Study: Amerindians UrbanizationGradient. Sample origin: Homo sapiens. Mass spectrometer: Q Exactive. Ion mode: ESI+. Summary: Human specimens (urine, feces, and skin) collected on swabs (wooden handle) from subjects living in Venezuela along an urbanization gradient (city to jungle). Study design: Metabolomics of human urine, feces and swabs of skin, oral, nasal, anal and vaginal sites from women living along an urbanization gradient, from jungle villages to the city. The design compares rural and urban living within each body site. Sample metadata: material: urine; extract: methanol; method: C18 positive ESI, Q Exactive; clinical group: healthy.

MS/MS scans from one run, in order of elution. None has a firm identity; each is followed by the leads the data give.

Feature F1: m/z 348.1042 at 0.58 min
172.072|100.0 <C6H10N3O3+>; 126.079|31.6; 128.046|31.2 <C4H6N3O2+>; 348.104|19.8 <precursor>; 85.029|15.3 <C4H5O2+>; 141.018|12.2 <C6H5O4+>; 113.023|10.9 <C5H5O3+>; 73.029|10.0 <C3H5O2+>; 131.034|5.2 <C5H7O4+>; 159.029|4.8 <C6H7O5+>; 71.013|4.6 <C3H3O2+>; 101.023|3.3; 173.076|2.9; 87.044|2.9
-> [M+H]+ of C12H17N3O9; probably Cc1ncc([N+](=O)[O-])n1CCOC1OC(C(=O)O)C(O)C(O)C1O or a near isomer. Class: Organooxygen compounds. Estimated probability 0.79.
Structure candidates for C12H17N3O9 [M+H]+, most likely first: Cc1ncc([N+](=O)[O-])n1CCOC1OC(C(=O)O)C(O)C(O)C1O 0.79; not listed 0.21

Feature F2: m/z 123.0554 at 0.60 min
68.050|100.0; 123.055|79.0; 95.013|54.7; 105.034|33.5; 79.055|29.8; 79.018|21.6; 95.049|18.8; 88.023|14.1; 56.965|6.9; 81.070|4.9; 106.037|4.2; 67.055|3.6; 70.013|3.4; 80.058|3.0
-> The ion is C6H7N2O+. May be an in-source fragment.

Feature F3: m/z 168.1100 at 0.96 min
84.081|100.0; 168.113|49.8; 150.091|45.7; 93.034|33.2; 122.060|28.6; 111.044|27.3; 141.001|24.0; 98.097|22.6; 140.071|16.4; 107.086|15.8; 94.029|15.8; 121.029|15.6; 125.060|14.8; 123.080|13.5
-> Low-mass fragments fit 98.097 C6H12N+, 84.081 C5H10N+. No formula scored well. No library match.

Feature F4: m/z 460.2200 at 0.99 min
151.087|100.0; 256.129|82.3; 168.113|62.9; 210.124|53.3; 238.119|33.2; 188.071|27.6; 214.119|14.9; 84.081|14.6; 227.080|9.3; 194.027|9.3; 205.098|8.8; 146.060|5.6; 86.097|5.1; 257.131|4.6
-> Low-mass fragments fit 86.097 C5H12N+, 84.081 C5H10N+. No formula scored well. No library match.

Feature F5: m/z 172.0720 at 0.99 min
128.046|100.0 <C4H6N3O2+ loss of C2H4O>; 172.072|34.9 <precursor>; 154.086|30.2; 126.091|10.7; 150.007|8.8; 111.044|4.6; 86.097|4.3; 97.065|4.0; 168.018|3.4; 69.070|2.7; 125.060|2.7; 79.054|2.5; 107.049|2.5; 109.065|2.3
-> [M+H]+ of C6H9N3O3; probably Metronidazole, Cc1ncc([N+](=O)[O-])n1CCO or a near isomer. Estimated probability 0.76.
Structure candidates for C6H9N3O3 [M+H]+, most likely first: Metronidazole, Cc1ncc([N+](=O)[O-])n1CCO 0.50; not listed 0.50

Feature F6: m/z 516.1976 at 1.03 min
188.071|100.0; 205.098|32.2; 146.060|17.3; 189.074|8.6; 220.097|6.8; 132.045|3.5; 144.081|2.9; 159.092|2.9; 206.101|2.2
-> Candidate ion formulas, none certain: C25H30N3O9+ (94% of fragment height). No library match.

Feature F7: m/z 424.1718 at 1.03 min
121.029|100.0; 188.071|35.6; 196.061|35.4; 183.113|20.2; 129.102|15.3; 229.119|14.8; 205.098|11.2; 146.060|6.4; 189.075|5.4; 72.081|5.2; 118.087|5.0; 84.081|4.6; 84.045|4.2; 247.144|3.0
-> Low-mass fragments fit 118.087 C5H12NO2+, 72.081 C4H10N+. Candidate ion formulas, none certain: C19H26N3O8+ (100% of fragment height). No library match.

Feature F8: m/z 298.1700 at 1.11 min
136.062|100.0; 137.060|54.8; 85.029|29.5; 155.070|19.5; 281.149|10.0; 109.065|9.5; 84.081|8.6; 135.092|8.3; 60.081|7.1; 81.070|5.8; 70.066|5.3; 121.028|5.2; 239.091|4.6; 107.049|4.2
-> Low-mass fragments fit 135.092 C8H11N2+, 85.029 C4H5O2+, 84.081 C5H10N+, 81.070 C6H9+, 70.066 C4H8N+, 60.081 C3H10N+. No formula scored well. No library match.

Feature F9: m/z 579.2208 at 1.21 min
188.071|100.0 <C11H10NO2+>; 205.098|32.5 <C11H13N2O2+>; 146.060|17.1 <C9H8NO+>; 189.074|5.3; 159.092|2.5; 144.081|2.3
-> Best ion formula, uncertain: C27H35N2O12+. Estimated probability 0.57.

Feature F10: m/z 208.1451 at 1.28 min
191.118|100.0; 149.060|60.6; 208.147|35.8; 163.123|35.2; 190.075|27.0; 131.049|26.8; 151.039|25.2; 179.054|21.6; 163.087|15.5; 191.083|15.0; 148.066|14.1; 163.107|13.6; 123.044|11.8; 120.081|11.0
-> Best ion formula, uncertain: C11H18N3O+. A better scan would help confirm this.

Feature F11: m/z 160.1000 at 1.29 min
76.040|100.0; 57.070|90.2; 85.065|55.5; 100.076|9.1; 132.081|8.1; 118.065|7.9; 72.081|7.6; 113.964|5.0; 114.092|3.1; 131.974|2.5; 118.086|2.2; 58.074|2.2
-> Low-mass fragments fit 132.081 C9H10N+, 118.065 C8H8N+. No formula scored well. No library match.

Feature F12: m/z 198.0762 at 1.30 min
81.034|100.0 <C5H5O+>; 152.071|13.2 <C8H10NO2+ loss of CH2O2>; 140.107|12.9; 180.102|12.5; 151.086|11.7; 122.032|10.5; 140.046|9.5; 180.066|8.1 <C9H10NO3+ loss of H2O>; 152.106|7.7; 105.034|7.6 <C7H5O+ loss of C2H7NO3>; 80.050|6.1 <C5H6N+>; 137.060|5.9 <C8H9O2+ loss of CH3NO2>; 138.055|5.8 <C7H8NO2+ loss of C2H4O2>; 98.060|5.8 <C5H8NO+>
-> Ion C9H12NO4+, likely [M+H]+ of C9H11NO4; structure open. Estimated probability 0.87.

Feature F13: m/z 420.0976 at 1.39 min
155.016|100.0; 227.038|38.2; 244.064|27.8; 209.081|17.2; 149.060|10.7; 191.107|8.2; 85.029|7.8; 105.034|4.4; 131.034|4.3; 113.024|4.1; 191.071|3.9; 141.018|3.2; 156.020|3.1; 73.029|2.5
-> Mass differences fit C6H8O6 to 244.064. Low-mass fragments fit 85.029 C4H5O2+. Candidate ion formulas, none certain: C16H22NO10S+ (95% of fragment height). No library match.

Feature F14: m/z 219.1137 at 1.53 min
219.113|100.0 <precursor>; 105.034|87.9 <C7H5O+>; 136.076|53.8 <C8H10NO+ loss of C4H5NO>; 84.045|41.5 <C4H6NO+>; 91.054|25.9 <C7H7+>; 56.050|21.9 <C3H6N+>; 210.044|19.5; 201.103|16.4 <C12H13N2O+ loss of H2O>; 95.049|8.5 <C6H7O+>; 102.055|7.3 <C4H8NO2+>; 192.033|6.0; 83.061|5.5 <C4H7N2+>; 101.071|4.8 <C4H9N2O+>; 173.108|3.9 <C11H13N2+ loss of CH2O2>
-> Best ion formula, uncertain: C12H15N2O2+. This spectrum alone may not be enough to confirm it. Estimated probability 0.67.

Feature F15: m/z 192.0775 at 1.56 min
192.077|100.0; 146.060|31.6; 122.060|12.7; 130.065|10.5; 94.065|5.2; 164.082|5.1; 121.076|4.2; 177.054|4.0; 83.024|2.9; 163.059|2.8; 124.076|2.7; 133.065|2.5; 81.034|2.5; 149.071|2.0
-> Mass differences fit CO to 164.082. Low-mass fragments fit 130.065 C9H8N+, 121.076 C7H9N2+, 94.065 C6H8N+, 83.024 C3H3N2O+, 81.034 C5H5O+. Candidate ion formulas, none certain: C9H10N3O2+ (84% of fragment height). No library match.

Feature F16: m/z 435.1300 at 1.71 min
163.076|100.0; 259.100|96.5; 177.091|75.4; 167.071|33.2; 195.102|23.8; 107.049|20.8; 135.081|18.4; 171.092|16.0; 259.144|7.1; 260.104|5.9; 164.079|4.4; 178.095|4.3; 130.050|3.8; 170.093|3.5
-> Low-mass fragments fit 171.092 C11H11N2+. Candidate ion formulas, none certain: C22H19N4O6+ (95% of fragment height). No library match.

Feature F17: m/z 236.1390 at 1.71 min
236.140|100.0 <precursor>; 120.081|47.6 <C8H10N+>; 134.097|19.7 <C9H12N+>; 173.063|17.5; 139.087|17.4 <C7H11N2O+ loss of C5H7NO>; 219.113|13.4 <C12H15N2O2+ loss of NH3>; 108.081|13.3 <C7H10N+>; 191.118|11.0 <C11H15N2O+ loss of CH3NO>; 113.042|7.7; 218.081|6.4; 218.134|6.4; 70.065|5.8 <C4H8N+>; 192.102|5.7 <C11H14NO2+ loss of CH4N2>; 91.054|5.5 <C7H7+>
-> Best ion formula, uncertain: C12H18N3O2+. Estimated probability 0.86.

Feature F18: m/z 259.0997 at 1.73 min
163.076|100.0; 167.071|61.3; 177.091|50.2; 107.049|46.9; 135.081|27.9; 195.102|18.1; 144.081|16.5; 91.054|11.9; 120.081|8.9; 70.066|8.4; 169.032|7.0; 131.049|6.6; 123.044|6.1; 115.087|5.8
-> Low-mass fragments fit 144.081 C10H10N+, 120.081 C8H10N+, 91.054 C7H7+. Candidate ion formulas, none certain: C12H19O4S+ (70% of fragment height). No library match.

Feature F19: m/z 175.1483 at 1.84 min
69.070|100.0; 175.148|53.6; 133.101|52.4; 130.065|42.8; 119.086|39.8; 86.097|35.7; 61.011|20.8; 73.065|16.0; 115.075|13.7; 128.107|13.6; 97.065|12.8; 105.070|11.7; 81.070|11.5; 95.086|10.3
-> Mass differences fit C3H6 to 133.101, C4H8 to 119.086. Low-mass fragments fit 133.101 C10H13+, 119.086 C9H11+, 105.070 C8H9+, 95.086 C7H11+, 81.070 C6H9+, 69.070 C5H9+. No formula scored well. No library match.

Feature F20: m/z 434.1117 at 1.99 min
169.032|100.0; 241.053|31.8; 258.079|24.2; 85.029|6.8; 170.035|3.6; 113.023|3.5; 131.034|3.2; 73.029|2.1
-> Mass differences fit C6H8O6 to 258.079. Low-mass fragments fit 85.029 C4H5O2+. No formula scored well. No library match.

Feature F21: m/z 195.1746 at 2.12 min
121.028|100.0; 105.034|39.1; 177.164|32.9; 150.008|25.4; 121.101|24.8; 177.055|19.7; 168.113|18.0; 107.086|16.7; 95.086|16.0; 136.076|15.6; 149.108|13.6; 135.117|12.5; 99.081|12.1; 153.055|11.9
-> Ion C13H23O+, likely [M+H]+ of C13H22O; structure open. Some main peaks are unassigned, so the spectrum may be mixed.

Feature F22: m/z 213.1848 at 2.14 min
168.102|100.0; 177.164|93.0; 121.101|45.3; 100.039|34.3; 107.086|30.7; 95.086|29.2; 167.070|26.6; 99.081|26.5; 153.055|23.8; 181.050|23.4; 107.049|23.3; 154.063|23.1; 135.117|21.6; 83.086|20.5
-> Mass differences fit 2 H2O to 177.164. Low-mass fragments fit 95.086 C7H11+, 83.086 C6H11+. No formula scored well. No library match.

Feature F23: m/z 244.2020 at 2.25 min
86.097|100.0 <C5H12N+>; 126.092|32.3 <C7H12NO+>; 199.181|25.7 <C11H23N2O+ loss of CH3NO>; 225.160|17.9; 154.086|12.4; 141.102|11.7 <C7H13N2O+>; 169.098|10.5; 155.016|10.1; 113.035|10.1 <C4H5N2O2+>; 216.102|9.1; 228.102|8.6; 131.118|8.4 <C6H15N2O+>; 81.034|8.1 <C5H5O+>; 191.107|6.5
-> Ion C12H26N3O2+, likely [M+H]+ of C12H25N3O2; structure open. Estimated probability 0.84.
Structure candidates for C12H25N3O2 [M+H]+, most likely first: CC(C)CC(N)C(=O)NC(CC(C)C)C(N)=O 0.20; not listed 0.80

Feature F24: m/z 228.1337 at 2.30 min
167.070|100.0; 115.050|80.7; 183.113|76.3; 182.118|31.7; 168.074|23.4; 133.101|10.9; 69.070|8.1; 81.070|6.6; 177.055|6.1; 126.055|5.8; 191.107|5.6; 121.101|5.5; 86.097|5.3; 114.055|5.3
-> Mass differences fit CH3NO to 183.113. Candidate ion formulas, none certain: C10H18N3O3+ (80% of fragment height). The first would be C10H17N3O3 as [M+H]+. Under C10H18N3O3+: fragments: 183.113 C9H15N2O2+, 167.070 C9H11O3+, 126.055 C6H8NO2+, 121.101 C9H13+, 115.050 C4H7N2O2+, 114.055 C5H8NO2+, 86.097 C5H12N+, 81.070 C6H9+, 69.070 C5H9+. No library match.

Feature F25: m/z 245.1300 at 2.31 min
245.129|100.0 <precursor>; 70.066|85.7 <C4H8N+>; 120.081|56.6 <C8H10N+>; 217.134|20.6 <C13H17N2O+ loss of CO>; 86.097|20.1 <C5H12N+>; 154.074|18.8 <C7H10N2O2+•>; 155.016|17.7; 81.034|17.6 <C5H5O+>; 191.107|11.0 <C12H15O2+ loss of C2H2N2>; 172.112|8.9 <C12H14N+ loss of C2H3NO2>; 216.102|8.5 <C13H14NO2+ loss of CH3N>; 170.060|8.0 <C11H8NO+ loss of C3H9NO>; 228.102|7.7 <C14H14NO2+ loss of NH3>; 209.117|7.6
-> Tentatively cyclo(L-Phe-D-Pro), O=C1NC(Cc2ccccc2)C(=O)N2CCCC12 or a related isomer (C14H16N2O2, [M+H]+). Class: Carboxylic acids and derivatives. Estimated probability 0.58.
Structure candidates for C14H16N2O2 [M+H]+, most likely first: cyclo(L-Phe-D-Pro), O=C1NC(Cc2ccccc2)C(=O)N2CCCC12 0.58; not listed 0.42

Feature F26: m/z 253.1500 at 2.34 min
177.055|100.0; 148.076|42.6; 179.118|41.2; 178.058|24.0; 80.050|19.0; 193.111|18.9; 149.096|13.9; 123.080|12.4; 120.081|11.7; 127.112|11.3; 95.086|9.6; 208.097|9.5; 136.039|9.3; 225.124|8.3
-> Low-mass fragments fit 120.081 C8H10N+, 80.050 C5H6N+. No formula scored well. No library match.

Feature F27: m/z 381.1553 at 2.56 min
159.117|100.0 <C12H15+>; 187.112|79.0 <C13H15O+>; 131.086|17.8 <C10H11+>; 159.081|14.1 <C11H11O+>; 93.070|11.7 <C7H9+>; 145.101|11.7 <C11H13+>; 205.122|10.4 <C13H17O2+>; 117.070|9.5 <C9H9+>; 114.066|9.5; 169.123|8.8 <C10H17O2+>; 123.117|8.3 <C9H15+>; 151.112|8.2 <C10H15O+>; 141.018|6.5 <C6H5O4+>; 205.085|6.4
-> Ion C19H25O8+, likely [M+H]+ of C19H24O8; structure open. Estimated probability 0.73.

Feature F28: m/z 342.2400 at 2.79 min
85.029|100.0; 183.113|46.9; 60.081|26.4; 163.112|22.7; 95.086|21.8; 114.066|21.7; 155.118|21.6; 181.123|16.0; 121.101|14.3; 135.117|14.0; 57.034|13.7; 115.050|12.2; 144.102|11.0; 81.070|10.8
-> Low-mass fragments fit 135.117 C10H15+, 121.101 C9H13+, 115.050 C4H7N2O2+, 95.086 C7H11+, 85.029 C4H5O2+, 81.070 C6H9+, 60.081 C3H10N+, 57.034 C3H5O+. Candidate ion formulas, none certain: C17H32N3O4+ (100% of fragment height). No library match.

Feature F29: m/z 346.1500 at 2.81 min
137.060|100.0 <C8H9O2+>; 153.091|56.9 <C9H13O2+>; 85.029|33.2 <C4H5O2+>; 169.123|22.0 <C10H17O2+>; 121.065|19.6 <C8H9O+>; 141.018|17.0 <C6H5O4+>; 138.063|15.9; 149.060|13.7 <C9H9O2+>; 123.044|13.2 <C7H7O2+>; 135.117|13.1 <C10H15+>; 153.127|11.1 <C10H17O+>; 183.102|10.1 <C10H15O3+>; 107.086|9.3 <C8H11+>; 130.050|8.9 <C5H8NO3+>
-> Best ion formula, uncertain: C15H24NO8+. Estimated probability 0.57.
